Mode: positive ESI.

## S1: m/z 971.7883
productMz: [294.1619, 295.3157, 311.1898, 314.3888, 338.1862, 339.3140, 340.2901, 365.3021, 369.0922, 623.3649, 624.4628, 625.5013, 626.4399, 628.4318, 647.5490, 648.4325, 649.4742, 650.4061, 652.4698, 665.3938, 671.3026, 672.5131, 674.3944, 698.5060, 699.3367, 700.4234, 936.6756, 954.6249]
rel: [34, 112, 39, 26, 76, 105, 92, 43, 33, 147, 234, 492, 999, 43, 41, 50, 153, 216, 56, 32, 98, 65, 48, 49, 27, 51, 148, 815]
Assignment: Best ion formula, uncertain: C63H104NO6+. What was isolated is the M+1 isotope of that ion. Confidence 0.66. RT = 22.4 min

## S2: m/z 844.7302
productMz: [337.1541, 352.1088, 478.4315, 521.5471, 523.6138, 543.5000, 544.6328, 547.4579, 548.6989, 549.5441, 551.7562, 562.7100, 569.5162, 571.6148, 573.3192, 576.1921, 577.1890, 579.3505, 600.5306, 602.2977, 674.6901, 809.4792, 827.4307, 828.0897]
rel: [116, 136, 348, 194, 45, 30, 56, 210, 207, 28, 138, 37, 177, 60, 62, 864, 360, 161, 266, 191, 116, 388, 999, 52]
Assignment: Best ion formula, uncertain: C53H98NO6+. This scan alone may not settle the call. Some main peaks are unassigned, so the spectrum may be mixed. RT = 22.5 min

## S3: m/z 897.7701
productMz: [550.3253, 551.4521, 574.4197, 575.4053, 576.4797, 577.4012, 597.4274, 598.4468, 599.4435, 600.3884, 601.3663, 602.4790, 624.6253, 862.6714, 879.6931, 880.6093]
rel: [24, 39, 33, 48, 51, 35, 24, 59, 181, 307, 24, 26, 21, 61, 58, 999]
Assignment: Best ion formula, uncertain: C57H102NO6+. What was isolated is the M+1 isotope of that ion. RT = 22.8 min

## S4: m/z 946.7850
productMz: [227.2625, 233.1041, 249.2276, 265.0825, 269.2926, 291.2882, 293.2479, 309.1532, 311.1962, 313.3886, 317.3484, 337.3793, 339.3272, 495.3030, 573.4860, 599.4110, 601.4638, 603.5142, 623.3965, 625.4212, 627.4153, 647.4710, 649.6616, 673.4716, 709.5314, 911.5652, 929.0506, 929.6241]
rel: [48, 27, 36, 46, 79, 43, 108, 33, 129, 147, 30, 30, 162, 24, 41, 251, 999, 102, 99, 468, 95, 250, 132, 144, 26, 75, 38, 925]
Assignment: Best ion formula, uncertain: C61H104NO6+. RT = 23.3 min

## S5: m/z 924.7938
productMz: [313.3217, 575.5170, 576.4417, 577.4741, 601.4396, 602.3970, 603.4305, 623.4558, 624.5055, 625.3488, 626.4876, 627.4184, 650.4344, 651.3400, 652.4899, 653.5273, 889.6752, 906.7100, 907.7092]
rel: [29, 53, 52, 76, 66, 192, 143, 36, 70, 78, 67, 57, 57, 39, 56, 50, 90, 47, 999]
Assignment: Best ion formula, uncertain: C59H106NO6+. This scan alone may not settle the call. Some main peaks are unassigned, so the spectrum may be mixed. RT = 23.3 min

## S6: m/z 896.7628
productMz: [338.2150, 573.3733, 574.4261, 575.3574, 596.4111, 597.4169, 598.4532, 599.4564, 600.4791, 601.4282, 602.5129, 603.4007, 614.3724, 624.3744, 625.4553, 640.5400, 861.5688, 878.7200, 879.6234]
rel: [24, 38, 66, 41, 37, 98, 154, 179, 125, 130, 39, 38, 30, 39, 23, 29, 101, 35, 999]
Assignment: Best ion formula, uncertain: C57H102NO6+. This scan alone may not settle the call. Some main peaks are unassigned, so the spectrum may be mixed. RT = 22.3 min

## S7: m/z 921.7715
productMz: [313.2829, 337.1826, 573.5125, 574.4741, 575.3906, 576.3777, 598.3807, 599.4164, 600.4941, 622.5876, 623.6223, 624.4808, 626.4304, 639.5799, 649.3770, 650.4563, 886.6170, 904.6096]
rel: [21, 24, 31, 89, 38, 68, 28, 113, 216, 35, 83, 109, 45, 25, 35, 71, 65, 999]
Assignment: Best ion formula, uncertain: C59H102NO6+. What was isolated is the M+1 isotope of that ion. RT = 22.4 min

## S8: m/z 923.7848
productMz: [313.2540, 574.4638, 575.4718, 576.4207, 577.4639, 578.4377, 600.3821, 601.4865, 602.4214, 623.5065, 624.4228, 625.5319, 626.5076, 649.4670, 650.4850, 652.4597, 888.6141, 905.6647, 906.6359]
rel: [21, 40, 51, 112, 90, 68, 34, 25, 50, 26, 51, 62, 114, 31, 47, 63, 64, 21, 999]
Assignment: Best ion formula, uncertain: C59H104NO6+. What was isolated is the M+1 isotope of that ion. RT = 23.1 min

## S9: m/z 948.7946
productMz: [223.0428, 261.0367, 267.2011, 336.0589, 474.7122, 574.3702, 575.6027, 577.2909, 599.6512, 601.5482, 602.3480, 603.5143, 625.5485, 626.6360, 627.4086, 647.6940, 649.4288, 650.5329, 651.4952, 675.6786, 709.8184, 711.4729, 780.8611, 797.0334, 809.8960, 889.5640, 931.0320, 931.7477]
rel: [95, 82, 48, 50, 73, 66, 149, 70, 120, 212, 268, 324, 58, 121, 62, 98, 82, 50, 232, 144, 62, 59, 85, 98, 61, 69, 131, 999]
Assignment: Best ion formula, uncertain: C61H106NO6+. This scan alone may not settle the call. Some main peaks are unassigned, so the spectrum may be mixed. RT = 22.8 min

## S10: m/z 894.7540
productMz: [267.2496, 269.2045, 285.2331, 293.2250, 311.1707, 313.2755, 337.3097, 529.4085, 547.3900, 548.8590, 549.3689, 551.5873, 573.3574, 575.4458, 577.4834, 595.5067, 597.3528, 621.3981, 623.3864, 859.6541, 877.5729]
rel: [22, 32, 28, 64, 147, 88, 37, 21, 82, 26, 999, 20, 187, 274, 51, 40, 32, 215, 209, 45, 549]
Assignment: Best ion formula, uncertain: C57H100NO6+. Some main peaks are unassigned, so the spectrum may be mixed. RT = 23.1 min

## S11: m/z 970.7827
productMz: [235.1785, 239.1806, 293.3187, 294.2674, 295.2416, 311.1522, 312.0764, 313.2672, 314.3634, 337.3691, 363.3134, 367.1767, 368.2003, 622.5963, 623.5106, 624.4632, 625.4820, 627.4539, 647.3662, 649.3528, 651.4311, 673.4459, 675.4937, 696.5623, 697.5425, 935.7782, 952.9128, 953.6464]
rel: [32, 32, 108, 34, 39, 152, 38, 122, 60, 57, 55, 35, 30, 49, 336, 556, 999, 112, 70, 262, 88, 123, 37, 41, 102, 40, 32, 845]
ann: [null, null, "C21H41+", null, null, null, null, null, null, null, null, null, null, "C43H76NO+", null, "C39H62NO5+", "C40H65O5+", null, null, null, null, "C43H61O6+", null, "C44H74NO5+", "C44H73O6+", null, null, null]
Assignment: Best ion formula, uncertain: C63H104NO6+. Likely class: Glycerolipids. Confidence 0.74. RT = 22.3 min

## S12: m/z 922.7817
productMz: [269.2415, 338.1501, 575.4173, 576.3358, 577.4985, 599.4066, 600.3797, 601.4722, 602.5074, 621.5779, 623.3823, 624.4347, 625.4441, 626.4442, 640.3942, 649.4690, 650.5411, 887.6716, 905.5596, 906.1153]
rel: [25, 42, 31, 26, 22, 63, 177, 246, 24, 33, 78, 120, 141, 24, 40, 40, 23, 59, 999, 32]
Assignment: Best ion formula, uncertain: C59H104NO6+. This scan alone may not settle the call. Some main peaks are unassigned, so the spectrum may be mixed. RT = 22.5 min

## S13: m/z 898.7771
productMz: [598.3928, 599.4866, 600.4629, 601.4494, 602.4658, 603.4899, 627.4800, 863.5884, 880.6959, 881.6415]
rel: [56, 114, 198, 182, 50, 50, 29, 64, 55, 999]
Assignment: Best ion formula, uncertain: C57H104NO6+. This scan alone may not settle the call. Some main peaks are unassigned, so the spectrum may be mixed. RT = 23.0 min

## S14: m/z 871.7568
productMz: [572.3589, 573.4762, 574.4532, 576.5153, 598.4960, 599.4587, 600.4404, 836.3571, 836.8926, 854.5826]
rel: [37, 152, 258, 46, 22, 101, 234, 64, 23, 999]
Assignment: Best ion formula, uncertain: C55H100NO6+. What was isolated is the M+1 isotope of that ion. RT = 22.7 min

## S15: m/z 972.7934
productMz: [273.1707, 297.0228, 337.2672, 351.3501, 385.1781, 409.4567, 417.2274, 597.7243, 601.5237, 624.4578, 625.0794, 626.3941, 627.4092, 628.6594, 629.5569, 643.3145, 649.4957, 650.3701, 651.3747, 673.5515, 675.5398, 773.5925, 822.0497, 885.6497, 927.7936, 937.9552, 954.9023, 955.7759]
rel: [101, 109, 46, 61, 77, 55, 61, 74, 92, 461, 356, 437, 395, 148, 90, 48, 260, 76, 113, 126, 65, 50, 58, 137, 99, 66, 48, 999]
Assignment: Best ion formula, uncertain: C63H106NO6+. This scan alone may not settle the call. RT = 22.5 min

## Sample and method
Species: Mus musculus
Instrument: LTQ-FT Thermo Scientific
Treatment: fed high-fat diet
Genotype: wild type
Method: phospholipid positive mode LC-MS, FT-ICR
Material: hepatocyte lipid droplets
Data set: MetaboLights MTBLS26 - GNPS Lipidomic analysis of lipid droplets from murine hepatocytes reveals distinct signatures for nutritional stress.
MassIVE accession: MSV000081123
